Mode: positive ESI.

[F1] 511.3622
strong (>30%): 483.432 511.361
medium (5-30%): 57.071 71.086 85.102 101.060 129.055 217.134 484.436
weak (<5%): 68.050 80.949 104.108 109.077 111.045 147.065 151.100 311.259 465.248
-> Low-mass fragments fit 109.077 C6H9N2+, 104.108 C5H14NO+, 85.102 C6H13+, 71.086 C5H11+, 68.050 C4H6N+, 57.071 C4H9+. Retention 398 s.

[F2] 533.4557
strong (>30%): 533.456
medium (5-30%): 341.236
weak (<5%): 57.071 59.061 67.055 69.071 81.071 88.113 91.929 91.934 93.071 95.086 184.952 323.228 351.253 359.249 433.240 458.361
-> Composition C32H62NaO4+; not identified further. This ion alone may not settle the call. Retention 398 s.

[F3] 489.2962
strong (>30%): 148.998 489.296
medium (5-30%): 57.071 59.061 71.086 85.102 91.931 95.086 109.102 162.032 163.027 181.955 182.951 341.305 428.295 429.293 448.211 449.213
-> C23H47NaO7P+; most likely C23H47O7P as [M+Na]+. No structure assigned. Likely class: Glycerophospholipids. Retention 398 s.
Structure candidates for C23H47O7P [M+Na]+, most likely first: CCCCCCCCCCCCCCCCCC(=O)OCC(O)COP(=O)(OC)OC (in silico), p=0.13 | CCCCCCCCCCCCCCCCCC(=O)OCC(O)COP(=O)(O)OCC (in silico), p=0.07 | something else, p=0.80
Peaks: 57.071 C4H9+ | 71.086 C5H11+ | 85.102 C6H13+ | 95.086 C7H11+ | 109.102 C8H13+ | 148.998 C2H7NaO4P+ | 341.305 C21H41O3+ | 489.296 C23H47NaO7P+ (precursor)

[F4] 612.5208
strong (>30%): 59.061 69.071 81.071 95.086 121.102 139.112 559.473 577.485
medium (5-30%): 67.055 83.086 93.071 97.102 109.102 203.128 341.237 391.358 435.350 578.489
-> Tentative composition C36H70NO6+. Retention 399 s.
Peaks: 67.055 C5H7+ | 69.071 C5H9+ | 81.071 C6H9+ | 83.086 C6H11+ | 93.071 C7H9+ | 95.086 C7H11+ | 97.102 C7H13+ | 109.102 C8H13+ | 121.102 C9H13+ | 139.112 C9H15O+ | 203.128 C10H19O4+ | 341.237 C19H33O5+ | 391.358 C26H47O2+ | 559.473 C36H63O4+ loss of 2 H2O + NH3 | 577.485 C36H65O5+ loss of H2O + NH3

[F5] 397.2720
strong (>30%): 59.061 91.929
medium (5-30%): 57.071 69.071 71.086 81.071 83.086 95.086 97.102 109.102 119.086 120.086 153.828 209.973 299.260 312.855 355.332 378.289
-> Composition C21H42KO4+; not identified further. This ion alone may not settle the call. Retention 399 s.

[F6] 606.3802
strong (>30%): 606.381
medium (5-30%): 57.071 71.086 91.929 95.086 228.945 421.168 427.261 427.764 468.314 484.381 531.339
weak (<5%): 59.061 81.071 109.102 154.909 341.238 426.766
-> Low-mass fragments fit 109.102 C8H13+, 95.086 C7H11+, 81.071 C6H9+, 71.086 C5H11+, 59.061 C2H7N2+, 57.071 C4H9+. Retention 399 s.

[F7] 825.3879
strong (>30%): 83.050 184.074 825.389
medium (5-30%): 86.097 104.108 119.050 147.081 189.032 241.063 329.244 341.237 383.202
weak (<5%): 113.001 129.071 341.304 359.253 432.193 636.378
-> Low-mass fragments fit 129.071 C10H9+, 104.108 C5H14NO+, 86.097 C5H12N+. Possible markers: 104.108 (choline). Retention 400 s.

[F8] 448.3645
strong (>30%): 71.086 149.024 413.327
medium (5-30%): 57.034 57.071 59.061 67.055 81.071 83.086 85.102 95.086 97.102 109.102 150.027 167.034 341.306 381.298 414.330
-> Tentative composition C24H50NO6+. Retention 401 s.
Peaks: 57.034 C3H5O+ | 57.071 C4H9+ | 67.055 C5H7+ | 71.086 C5H11+ | 81.071 C6H9+ | 83.086 C6H11+ | 85.102 C6H13+ | 95.086 C7H11+ | 97.102 C7H13+ | 109.102 C8H13+ | 341.306 C21H41O3+ | 413.327 C24H45O5+ loss of H2O + NH3

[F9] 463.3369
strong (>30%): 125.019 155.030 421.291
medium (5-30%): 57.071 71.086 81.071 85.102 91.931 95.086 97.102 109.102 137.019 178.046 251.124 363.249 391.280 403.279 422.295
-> Mass differences fit C3H6 to 421.291. Low-mass fragments fit 97.102 C7H13+, 95.086 C7H11+, 85.102 C6H13+, 81.071 C6H9+, 71.086 C5H11+, 57.071 C4H9+. Retention 401 s.

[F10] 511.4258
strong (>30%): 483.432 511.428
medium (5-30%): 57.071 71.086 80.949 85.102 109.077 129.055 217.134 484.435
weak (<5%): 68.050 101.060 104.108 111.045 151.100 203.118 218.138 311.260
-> Tentative composition C33H55N2O2+. Retention 402 s.
Peaks: 57.071 C4H9+ | 68.050 C4H6N+ | 71.086 C5H11+ | 85.102 C6H13+ | 101.060 C5H9O2+ | 109.077 C6H9N2+ | 217.134 C13H17N2O+ | 483.432 C32H55N2O+ loss of CO | 511.428 C33H55N2O2+ (precursor)

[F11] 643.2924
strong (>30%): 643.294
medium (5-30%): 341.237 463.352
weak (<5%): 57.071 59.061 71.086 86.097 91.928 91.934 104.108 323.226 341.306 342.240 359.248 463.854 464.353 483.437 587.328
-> Low-mass fragments fit 104.108 C5H14NO+, 86.097 C5H12N+, 71.086 C5H11+, 59.061 C2H7N2+, 57.071 C4H9+. Retention 402 s.

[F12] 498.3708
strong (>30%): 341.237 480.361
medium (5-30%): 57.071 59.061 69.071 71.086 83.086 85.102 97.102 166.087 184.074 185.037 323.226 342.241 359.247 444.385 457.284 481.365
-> Mass differences fit H2O to 480.361. Low-mass fragments fit 97.102 C7H13+, 85.102 C6H13+, 83.086 C6H11+, 71.086 C5H11+, 69.071 C5H9+, 59.061 C2H7N2+, 57.071 C4H9+. Tentative formulas, best first: C30H48N3O3+ 0.34. Retention 402 s.

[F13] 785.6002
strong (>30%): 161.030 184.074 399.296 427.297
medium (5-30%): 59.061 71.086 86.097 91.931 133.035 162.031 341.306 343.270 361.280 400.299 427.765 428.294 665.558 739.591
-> Low-mass fragments fit 86.097 C5H12N+, 71.086 C5H11+, 59.061 C2H7N2+. Retention 402 s.

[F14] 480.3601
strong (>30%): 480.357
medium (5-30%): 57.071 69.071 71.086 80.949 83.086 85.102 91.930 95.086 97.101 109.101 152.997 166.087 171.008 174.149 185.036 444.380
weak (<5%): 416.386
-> Low-mass fragments fit 97.101 C7H13+, 85.102 C6H13+, 83.086 C6H11+, 71.086 C5H11+, 69.071 C5H9+, 57.071 C4H9+. Retention 402 s.

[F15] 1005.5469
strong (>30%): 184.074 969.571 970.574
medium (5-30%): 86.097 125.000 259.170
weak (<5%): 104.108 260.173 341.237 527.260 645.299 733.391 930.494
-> Mass differences fit HCl to 969.571. Low-mass fragments fit 86.097 C5H12N+. Retention 402 s.

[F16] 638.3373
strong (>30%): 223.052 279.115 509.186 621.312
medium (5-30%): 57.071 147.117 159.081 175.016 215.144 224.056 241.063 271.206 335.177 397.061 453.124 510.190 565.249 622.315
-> [M+NH4]+ of C33H50O7P2; best candidate, uncertain: CC(C)(C)c1ccc(OP2OCC3(CO2)COP(=O)(Oc2ccc(C(C)(C)C)cc2C(C)(C)C)OC3)c(C(C)(C)C)c1. Retention 403 s.
Structure candidates for C33H50O7P2 [M+NH4]+, most likely first: CC(C)(C)c1ccc(OP2OCC3(CO2)COP(=O)(Oc2ccc(C(C)(C)C)cc2C(C)(C)C)OC3)c(C(C)(C)C)c1, p=0.55 | something else, p=0.45
Peaks: 57.071 C4H9+ | 147.117 C11H15+ | 159.081 C11H11O+ | 175.016 C6H8O4P+ | 215.144 C15H19O+ | 241.063 C11H14O4P+ | 271.206 C19H27O+ | 397.061 C17H19O7P2+ | 453.124 C21H27O7P2+ | 509.186 C25H35O7P2+ | 565.249 C29H43O7P2+ loss of C4H11N | 621.312 C33H51O7P2+ loss of NH3

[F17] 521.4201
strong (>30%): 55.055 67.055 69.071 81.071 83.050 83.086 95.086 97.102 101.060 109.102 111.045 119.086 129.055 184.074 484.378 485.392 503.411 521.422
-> Mass differences fit H2O to 503.411. Low-mass fragments fit 119.086 C9H11+, 109.102 C8H13+, 97.102 C7H13+, 95.086 C7H11+, 83.086 C6H11+, 81.071 C6H9+, 69.071 C5H9+, 67.055 C5H7+, 55.055 C4H7+. Retention 403 s.

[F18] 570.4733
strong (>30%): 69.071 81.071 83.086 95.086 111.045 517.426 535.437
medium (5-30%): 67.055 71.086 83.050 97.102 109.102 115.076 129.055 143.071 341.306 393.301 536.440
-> Mass differences fit H2O + NH3 to 535.437. Tentative formulas, best first: C33H64NO6+ 0.65. If right, neutral C33H60O6, [M+NH4]+. Assuming C33H64NO6+: fragments: 535.437 C33H59O5+, 517.426 C33H57O4+, 341.306 C21H41O3+, 143.071 C7H11O3+, 129.055 C6H9O3+, 115.076 C6H11O2+, 111.045 C6H7O2+, 109.102 C8H13+, 97.102 C7H13+, 95.086 C7H11+, 83.086 C6H11+, 83.050 C5H7O+, 81.071 C6H9+, 71.086 C5H11+, 69.071 C5H9+, 67.055 C5H7+. Retention 403 s.

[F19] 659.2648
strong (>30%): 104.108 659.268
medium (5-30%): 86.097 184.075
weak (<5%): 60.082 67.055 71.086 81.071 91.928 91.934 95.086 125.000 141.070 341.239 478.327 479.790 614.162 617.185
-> Low-mass fragments fit 104.108 C5H14NO+, 95.086 C7H11+, 86.097 C5H12N+, 71.086 C5H11+, 67.055 C5H7+. Possible markers: 104.108 (choline). Retention 404 s.

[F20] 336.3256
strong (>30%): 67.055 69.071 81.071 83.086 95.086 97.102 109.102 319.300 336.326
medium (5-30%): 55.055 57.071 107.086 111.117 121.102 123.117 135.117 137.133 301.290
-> A weak lead: FA 22:2 amide, C22H41NO, [M+H]+. Retention 406 s.
Peaks: 55.055 C4H7+ | 57.071 C4H9+ | 67.055 C5H7+ | 69.071 C5H9+ | 81.071 C6H9+ | 83.086 C6H11+ | 95.086 C7H11+ | 97.102 C7H13+ | 107.086 C8H11+ | 109.102 C8H13+ | 111.117 C8H15+ | 121.102 C9H13+ | 123.117 C9H15+ | 135.117 C10H15+ | 137.133 C10H17+ | 301.290 C22H37+ loss of H2O + NH3 | 319.300 C22H39O+ loss of NH3 | 336.326 C22H42NO+ (precursor)

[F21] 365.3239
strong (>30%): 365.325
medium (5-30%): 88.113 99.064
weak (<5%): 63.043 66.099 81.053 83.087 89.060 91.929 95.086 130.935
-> Low-mass fragments fit 95.086 C7H11+, 89.060 C4H9O2+, 88.113 C5H14N+, 83.087 C6H11+. Retention 407 s.

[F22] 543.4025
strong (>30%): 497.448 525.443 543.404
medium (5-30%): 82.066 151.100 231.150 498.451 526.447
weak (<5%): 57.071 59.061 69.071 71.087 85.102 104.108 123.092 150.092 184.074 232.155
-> Tentative composition C32H56NaO5+. This ion alone may not settle the call. Much of the strong signal is not assigned to this ion. Retention 408 s.

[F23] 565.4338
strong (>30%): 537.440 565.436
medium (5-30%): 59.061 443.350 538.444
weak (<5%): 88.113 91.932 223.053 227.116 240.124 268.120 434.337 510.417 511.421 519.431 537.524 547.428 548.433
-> Mass differences fit H2O to 547.428, CO to 537.440. Low-mass fragments fit 88.113 C5H14N+, 59.061 C2H7N2+. Tentative formulas, best first: C31H57N4O5+ 0.18. Retention 408 s.

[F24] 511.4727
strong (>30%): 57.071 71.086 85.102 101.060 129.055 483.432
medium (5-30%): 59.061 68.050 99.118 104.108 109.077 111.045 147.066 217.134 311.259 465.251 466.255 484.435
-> Composition C32H63O4+; not identified further. Retention 408 s.
Peaks: 57.071 C4H9+ | 71.086 C5H11+ | 85.102 C6H13+ | 99.118 C7H15+ | 101.060 C5H9O2+ | 111.045 C6H7O2+ | 129.055 C6H9O3+ | 147.066 C6H11O4+ | 311.259 C19H35O3+

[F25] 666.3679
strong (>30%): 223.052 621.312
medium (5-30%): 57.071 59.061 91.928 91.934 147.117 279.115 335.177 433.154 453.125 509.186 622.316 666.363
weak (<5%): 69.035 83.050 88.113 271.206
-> Mass differences fit C2H7N to 621.312. Low-mass fragments fit 59.061 C2H7N2+, 57.071 C4H9+. Retention 409 s.

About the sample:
Sample origin: Homo sapiens
MS platform: Q-Exactive
Preparation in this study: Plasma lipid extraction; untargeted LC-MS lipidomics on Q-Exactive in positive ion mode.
Clinical group: normal control
Method: positive mode LC-MS, Q-Exactive
Material: plasma
Title: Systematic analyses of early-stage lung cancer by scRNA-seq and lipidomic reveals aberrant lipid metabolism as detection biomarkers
